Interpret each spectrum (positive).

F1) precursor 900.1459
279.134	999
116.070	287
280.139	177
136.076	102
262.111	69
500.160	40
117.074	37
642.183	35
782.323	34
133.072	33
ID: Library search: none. No confident formula. Fragments with one fitting formula: 136.076 C8H10NO+, 116.070 C5H10NO2+. Retention 1.7 min.

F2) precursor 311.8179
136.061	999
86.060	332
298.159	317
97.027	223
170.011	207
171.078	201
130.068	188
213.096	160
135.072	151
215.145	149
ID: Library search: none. No confident formula. Fragments with one fitting formula: 86.060 C4H8NO+. Retention 1.7 min.

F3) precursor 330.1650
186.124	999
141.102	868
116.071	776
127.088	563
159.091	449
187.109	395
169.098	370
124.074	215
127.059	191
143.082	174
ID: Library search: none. No confident formula. Fragments with one fitting formula: 159.091 C10H11N2+, 116.071 C5H10NO2+. Often a marker: 159.091 (tryptophan immonium); isomers are possible. Retention 1.6 min.

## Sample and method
Source given for the study: multiple bacteria species
Acquired on: maXis
This injection: method: polar C18 reverse phase, positive ESI, maXis Q-ToF; extract: methanol; strain: Bacteroides sp. 1_1_6; medium: fecal culture medium with bile salts; material: bacterial culture; time: 72 h anaerobic incubation
Data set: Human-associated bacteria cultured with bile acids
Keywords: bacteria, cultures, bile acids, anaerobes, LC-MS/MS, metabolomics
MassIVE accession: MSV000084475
